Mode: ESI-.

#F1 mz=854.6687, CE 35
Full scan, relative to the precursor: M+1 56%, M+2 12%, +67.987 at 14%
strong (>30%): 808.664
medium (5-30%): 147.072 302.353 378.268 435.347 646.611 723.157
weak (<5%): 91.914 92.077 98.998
Ion formula probably C49H92NO10-. Confidence 0.55. Observed at 9.3 min.
Peak formulas, by exact mass: 808.664 C48H90NO8- loss of CH2O2; 646.611 C42H80NO3-; 435.347 C27H47O4-

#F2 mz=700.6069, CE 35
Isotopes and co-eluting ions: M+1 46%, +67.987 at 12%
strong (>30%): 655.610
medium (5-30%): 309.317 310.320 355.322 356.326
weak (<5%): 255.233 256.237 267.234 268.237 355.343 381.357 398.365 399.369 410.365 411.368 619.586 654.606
Probably Cer 40:0;O4, C40H81NO5, as [M+HCOO]-. Confidence 0.87. Observed at 9.3 min.
Peak formulas, by exact mass: 355.322 C22H43O3-; 309.317 C21H41O-

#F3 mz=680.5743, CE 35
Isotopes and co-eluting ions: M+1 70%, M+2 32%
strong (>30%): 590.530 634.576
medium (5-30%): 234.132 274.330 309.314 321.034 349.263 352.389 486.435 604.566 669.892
Likely inorganic or metal-containing ion. A better scan would help confirm this. Confidence 0.78. Observed at 9.3 min.

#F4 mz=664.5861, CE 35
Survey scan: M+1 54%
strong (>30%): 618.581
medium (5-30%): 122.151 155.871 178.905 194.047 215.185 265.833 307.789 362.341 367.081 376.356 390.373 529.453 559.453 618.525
Ion formula probably C41H78NO5-. Confidence 0.74. Observed at 9.3 min.
Peak formulas, by exact mass: 618.581 C40H76NO3- loss of CH2O2; 390.373 C26H48NO-; 376.356 C25H46NO-; 362.341 C24H44NO-

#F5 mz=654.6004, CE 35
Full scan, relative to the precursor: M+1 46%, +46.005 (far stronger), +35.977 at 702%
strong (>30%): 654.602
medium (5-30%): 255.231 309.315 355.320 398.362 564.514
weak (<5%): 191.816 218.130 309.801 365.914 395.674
A weak lead: Cer 40:0;O4, C40H81NO5, [M-H]-. Confidence 0.59. Observed at 9.3 min.
Peak formulas, by exact mass: 654.602 C40H80NO5- precursor; 398.362 C24H48NO3-; 355.320 C22H43O3-; 309.315 C21H41O-; 255.231 C16H31O2-

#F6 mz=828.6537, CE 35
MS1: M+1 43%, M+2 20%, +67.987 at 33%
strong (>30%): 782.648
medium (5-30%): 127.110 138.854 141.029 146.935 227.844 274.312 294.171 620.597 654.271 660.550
Ion formula probably C47H90NO10-. Confidence 0.55. Observed at 9.3 min.
Peak formulas, by exact mass: 782.648 C46H88NO8- loss of CH2O2; 620.597 C40H78NO3-; 294.171 C16H24NO4-

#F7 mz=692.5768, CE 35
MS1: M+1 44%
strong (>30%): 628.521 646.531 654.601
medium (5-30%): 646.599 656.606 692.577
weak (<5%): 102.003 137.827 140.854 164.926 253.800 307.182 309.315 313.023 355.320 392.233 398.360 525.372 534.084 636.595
Likely inorganic or metal-containing ion. Confidence 0.80. Observed at 9.3 min.

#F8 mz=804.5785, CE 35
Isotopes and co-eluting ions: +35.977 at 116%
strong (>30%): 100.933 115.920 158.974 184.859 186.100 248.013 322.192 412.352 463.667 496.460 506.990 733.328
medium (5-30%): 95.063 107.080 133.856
Ion formula probably C42H82ClF3NO7-. Another ion of the same compound would help confirm this. Much of the strong signal is not assigned to this ion. Observed at 9.3 min.

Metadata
Sample origin: Homo sapiens
MS platform: Obitrap ID-X Tribrid
Sample: clinical group: deceased body donor; time: 219 days post-mortem; decomposition stage: Skeletonised; method: HILIC, negative ESI, metabolomics; material: tibial bone
Title: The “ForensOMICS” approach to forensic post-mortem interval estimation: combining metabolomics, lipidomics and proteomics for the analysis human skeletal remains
